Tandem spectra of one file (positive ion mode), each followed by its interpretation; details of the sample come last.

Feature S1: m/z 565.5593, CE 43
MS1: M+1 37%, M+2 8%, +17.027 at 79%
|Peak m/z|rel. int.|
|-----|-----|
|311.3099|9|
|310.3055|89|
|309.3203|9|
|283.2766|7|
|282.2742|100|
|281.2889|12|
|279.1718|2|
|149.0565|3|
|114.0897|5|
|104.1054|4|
Ion formula probably C36H73N2O2+. This spectrum alone may not be enough to confirm it. Some main peaks are unassigned, so the spectrum may be mixed. RT 967 s.

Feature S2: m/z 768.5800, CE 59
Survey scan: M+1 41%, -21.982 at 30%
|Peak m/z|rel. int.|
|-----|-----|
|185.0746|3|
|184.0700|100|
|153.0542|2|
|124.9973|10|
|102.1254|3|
Ion formula probably C44H81NO7P+. The selected precursor is its M+2 isotope peak. RT 963 s.

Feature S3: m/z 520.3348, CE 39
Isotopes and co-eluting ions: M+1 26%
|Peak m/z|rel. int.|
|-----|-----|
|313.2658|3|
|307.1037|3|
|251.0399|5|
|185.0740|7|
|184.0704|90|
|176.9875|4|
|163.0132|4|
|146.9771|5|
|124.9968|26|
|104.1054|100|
Likely formula C26H50NO7P ([M+H]+, ion C26H51NO7P+). Class: Glycerophospholipids. RT 980 s.

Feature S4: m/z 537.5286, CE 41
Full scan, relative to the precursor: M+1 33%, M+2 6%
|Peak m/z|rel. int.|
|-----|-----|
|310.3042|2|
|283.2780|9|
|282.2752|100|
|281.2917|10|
Tentatively N-[2-(hexadecanoylamino)ethyl]hexadecanamide, CCCCCCCCCCCCCCCC(=O)NCCNC(=O)CCCCCCCCCCCCCCC or a related isomer (C34H68N2O2, [M+H]+). Class: Fatty Acyls. RT 967 s.
Structure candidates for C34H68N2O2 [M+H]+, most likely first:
  N-[2-(hexadecanoylamino)ethyl]hexadecanamide, CCCCCCCCCCCCCCCC(=O)NCCNC(=O)CCCCCCCCCCCCCCC 67%
  none of these 33%

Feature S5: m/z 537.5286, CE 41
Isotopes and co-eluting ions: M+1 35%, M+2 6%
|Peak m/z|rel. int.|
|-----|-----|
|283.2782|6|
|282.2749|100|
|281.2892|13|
The ion is C34H69N2O2+. This scan alone may not settle the call. Some main peaks are unassigned, so the spectrum may be mixed. RT 986 s.

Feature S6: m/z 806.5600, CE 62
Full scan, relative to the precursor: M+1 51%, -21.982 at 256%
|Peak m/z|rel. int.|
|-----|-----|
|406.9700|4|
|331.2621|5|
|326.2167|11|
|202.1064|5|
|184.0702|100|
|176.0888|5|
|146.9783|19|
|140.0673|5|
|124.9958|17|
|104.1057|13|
The ion is C46H81NO8P+. This scan alone may not settle the call. RT 988 s.

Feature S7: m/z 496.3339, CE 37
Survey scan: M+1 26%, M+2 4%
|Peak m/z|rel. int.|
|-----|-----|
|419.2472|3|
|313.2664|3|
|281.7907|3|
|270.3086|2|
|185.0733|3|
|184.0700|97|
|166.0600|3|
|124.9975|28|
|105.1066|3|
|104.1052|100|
The ion is C24H51NO7P+. This scan alone may not settle the call. RT 986 s.

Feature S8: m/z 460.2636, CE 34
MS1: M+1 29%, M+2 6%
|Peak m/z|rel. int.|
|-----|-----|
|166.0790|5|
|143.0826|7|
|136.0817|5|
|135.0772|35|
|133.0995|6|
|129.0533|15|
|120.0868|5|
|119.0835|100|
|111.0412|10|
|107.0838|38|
The ion is C26H38NO6+. This scan alone may not settle the call. Some main peaks are unassigned, so the spectrum may be mixed. RT 971 s.

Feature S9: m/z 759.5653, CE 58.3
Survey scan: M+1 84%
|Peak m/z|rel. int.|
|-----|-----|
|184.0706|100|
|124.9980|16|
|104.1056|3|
The ion is C42H81NO8P+. Class: Glycerophospholipids. The selected precursor is its M+1 isotope peak. RT 979 s.

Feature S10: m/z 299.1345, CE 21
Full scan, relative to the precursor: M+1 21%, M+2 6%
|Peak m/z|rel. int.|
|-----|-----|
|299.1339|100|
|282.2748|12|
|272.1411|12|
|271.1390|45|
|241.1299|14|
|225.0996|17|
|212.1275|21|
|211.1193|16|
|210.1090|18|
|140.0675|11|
Losses from the precursor: CO to 271.1390. Ion formula probably C15H20N2NaO3+. RT 965 s.

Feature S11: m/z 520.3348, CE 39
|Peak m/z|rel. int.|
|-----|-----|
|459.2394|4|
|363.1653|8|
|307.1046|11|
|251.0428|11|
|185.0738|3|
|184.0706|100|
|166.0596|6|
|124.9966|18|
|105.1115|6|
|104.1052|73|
Ion formula probably C26H51NO7P+. This scan alone may not settle the call. RT 999 s.

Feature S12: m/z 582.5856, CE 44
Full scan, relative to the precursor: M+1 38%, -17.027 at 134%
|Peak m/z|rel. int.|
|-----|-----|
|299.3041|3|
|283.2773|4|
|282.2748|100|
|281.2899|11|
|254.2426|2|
Ion formula probably C36H76N3O2+. This ion alone may not settle the call. Some main peaks are unassigned, so the spectrum may be mixed. RT 970 s.

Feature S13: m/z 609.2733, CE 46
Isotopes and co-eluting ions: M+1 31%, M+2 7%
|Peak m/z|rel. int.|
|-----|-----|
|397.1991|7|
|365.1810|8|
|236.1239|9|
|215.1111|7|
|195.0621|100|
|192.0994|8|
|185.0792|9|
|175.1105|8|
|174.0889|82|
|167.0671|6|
The ion is C33H41N2O9+. RT 970 s.

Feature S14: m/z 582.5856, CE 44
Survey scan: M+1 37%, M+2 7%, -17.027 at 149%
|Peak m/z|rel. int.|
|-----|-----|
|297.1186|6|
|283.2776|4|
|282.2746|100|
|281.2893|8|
The ion is C36H76N3O2+. This ion alone may not settle the call. Some main peaks are unassigned, so the spectrum may be mixed. RT 987 s.

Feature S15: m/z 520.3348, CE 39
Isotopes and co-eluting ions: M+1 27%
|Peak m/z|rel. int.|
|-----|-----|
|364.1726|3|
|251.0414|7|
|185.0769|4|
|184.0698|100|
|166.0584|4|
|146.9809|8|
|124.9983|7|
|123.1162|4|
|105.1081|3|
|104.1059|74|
The ion is C26H51NO7P+. This scan alone may not settle the call. RT 987 s.

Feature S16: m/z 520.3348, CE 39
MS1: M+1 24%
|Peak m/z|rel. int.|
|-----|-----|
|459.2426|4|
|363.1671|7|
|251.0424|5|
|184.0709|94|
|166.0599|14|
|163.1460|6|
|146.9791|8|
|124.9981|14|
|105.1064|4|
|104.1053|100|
Likely formula C26H50NO7P ([M+H]+, ion C26H51NO7P+). Class: Glycerophospholipids. RT 967 s.

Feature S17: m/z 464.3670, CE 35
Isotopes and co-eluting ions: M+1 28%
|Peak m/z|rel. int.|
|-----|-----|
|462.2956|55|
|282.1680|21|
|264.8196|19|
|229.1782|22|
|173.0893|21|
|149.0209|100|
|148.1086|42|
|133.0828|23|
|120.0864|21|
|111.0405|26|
Ion formula probably C28H50NO4+. This scan alone may not settle the call. Some main peaks are unassigned, so the spectrum may be mixed. RT 984 s.

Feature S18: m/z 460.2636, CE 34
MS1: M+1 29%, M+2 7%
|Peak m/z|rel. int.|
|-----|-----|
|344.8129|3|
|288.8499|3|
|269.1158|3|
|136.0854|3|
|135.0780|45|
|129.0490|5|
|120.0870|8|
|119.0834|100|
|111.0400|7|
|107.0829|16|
The ion is C26H38NO6+. This scan alone may not settle the call. Some main peaks are unassigned, so the spectrum may be mixed. RT 962 s.

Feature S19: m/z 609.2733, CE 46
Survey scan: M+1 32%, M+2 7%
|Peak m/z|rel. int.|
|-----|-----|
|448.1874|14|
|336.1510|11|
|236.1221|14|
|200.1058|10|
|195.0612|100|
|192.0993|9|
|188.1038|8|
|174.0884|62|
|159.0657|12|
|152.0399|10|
The ion is C33H41N2O9+. RT 987 s.

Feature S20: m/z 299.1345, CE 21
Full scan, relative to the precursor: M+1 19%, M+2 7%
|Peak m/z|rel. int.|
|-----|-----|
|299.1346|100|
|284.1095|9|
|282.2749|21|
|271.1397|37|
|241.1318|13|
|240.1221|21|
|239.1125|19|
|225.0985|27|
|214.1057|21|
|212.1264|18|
Losses from the precursor: CO to 271.1397, C2H4O2 to 239.1125. Ion formula probably C15H20N2NaO3+. RT 976 s.

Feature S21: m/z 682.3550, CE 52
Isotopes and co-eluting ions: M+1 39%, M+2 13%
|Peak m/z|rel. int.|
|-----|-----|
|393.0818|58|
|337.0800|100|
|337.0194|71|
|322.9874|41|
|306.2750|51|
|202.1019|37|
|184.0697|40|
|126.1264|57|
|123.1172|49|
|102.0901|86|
Fragments with one fitting formula: 126.1264 C8H16N+. No formula scored well. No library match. RT 991 s.

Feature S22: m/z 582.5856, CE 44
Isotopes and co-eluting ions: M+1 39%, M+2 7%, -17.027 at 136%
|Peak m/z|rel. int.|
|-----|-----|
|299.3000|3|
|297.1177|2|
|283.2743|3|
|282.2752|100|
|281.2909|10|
Ion formula probably C36H76N3O2+. RT 979 s.
Structure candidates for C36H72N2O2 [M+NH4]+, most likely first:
  N-[2-(hexadecanoylamino)ethyl]octadecanamide, CCCCCCCCCCCCCCCCCC(=O)NCCNC(=O)CCCCCCCCCCCCCCC 43%
  none of these 57%

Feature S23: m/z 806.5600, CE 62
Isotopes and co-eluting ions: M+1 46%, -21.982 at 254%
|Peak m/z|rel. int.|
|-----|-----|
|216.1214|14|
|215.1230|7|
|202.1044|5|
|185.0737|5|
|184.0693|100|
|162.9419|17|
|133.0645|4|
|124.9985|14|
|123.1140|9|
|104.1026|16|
The ion is C46H81NO8P+. This scan alone may not settle the call. RT 980 s.

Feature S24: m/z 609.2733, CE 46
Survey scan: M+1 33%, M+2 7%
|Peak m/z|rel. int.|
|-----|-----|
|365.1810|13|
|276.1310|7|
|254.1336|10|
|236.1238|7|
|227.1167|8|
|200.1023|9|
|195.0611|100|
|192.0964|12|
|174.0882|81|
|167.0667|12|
The ion is C33H41N2O9+. RT 996 s.

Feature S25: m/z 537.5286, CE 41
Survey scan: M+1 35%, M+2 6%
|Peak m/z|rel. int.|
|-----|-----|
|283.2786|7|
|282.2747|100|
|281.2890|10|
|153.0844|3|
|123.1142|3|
The ion is C34H69N2O2+. This scan alone may not settle the call. Some main peaks are unassigned, so the spectrum may be mixed. RT 996 s.

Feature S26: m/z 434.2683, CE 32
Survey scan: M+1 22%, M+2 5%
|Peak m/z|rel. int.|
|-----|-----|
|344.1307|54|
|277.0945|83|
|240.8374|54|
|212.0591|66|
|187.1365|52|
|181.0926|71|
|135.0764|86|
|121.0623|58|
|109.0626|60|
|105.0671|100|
No formula scored well. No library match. RT 977 s.

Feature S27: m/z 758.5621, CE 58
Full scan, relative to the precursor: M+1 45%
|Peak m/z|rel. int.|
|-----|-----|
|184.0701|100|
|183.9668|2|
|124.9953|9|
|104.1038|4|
The ion is C42H81NO8P+. This scan alone may not settle the call. RT 970 s.

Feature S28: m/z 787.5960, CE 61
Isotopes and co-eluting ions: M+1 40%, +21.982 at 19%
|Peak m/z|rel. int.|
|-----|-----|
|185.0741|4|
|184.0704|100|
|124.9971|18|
The ion is C44H85NO8P+. Class: Glycerophospholipids. The selected precursor is its M+1 isotope peak. RT 982 s.

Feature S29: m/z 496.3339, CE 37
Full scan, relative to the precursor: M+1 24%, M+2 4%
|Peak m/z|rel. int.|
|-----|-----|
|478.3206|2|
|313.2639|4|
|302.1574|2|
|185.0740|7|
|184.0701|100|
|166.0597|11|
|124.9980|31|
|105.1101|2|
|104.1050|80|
The ion is C24H51NO7P+. This scan alone may not settle the call. RT 979 s.

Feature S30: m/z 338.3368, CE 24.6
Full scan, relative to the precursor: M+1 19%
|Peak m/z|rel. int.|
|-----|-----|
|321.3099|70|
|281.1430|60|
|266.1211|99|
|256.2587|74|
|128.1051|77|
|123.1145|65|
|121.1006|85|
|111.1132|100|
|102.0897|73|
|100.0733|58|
Losses from the precursor: NH3 to 321.3099. Fragments with one fitting formula: 121.1006 C9H13+. No formula scored well. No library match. RT 963 s.

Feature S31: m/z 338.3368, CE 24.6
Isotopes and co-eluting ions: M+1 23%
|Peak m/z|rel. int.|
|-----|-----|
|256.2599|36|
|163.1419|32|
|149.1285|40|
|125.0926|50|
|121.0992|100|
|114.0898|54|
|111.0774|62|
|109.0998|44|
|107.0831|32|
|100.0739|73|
Fragments with one fitting formula: 109.0998 C8H13+. No formula scored well. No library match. RT 982 s.

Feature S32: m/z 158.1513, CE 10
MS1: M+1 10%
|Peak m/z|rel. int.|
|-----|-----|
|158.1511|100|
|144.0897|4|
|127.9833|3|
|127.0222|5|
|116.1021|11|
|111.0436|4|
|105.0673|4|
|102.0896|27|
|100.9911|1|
Losses from the precursor: C4H8 to 102.0896. No formula scored well. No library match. RT 983 s.

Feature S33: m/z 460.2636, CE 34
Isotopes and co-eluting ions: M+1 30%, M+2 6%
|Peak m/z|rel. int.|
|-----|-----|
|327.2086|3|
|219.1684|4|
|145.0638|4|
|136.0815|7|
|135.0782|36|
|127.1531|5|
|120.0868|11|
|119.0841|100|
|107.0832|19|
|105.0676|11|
The ion is C26H38NO6+. This scan alone may not settle the call. RT 982 s.

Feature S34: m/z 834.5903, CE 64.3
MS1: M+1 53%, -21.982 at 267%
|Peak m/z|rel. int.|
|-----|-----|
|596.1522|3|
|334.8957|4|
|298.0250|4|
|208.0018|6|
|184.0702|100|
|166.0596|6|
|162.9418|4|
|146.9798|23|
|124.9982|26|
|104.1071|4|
The ion is C46H86NNaO8P+. This ion alone may not settle the call. RT 975 s.

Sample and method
Source: Homo sapiens
Mass spectrometer: Agilent 6550 QTOF
This injection: material: follicular fluid; method: RPLC positive mode; fertility status: Control; sample source: Follicular fluid
Project: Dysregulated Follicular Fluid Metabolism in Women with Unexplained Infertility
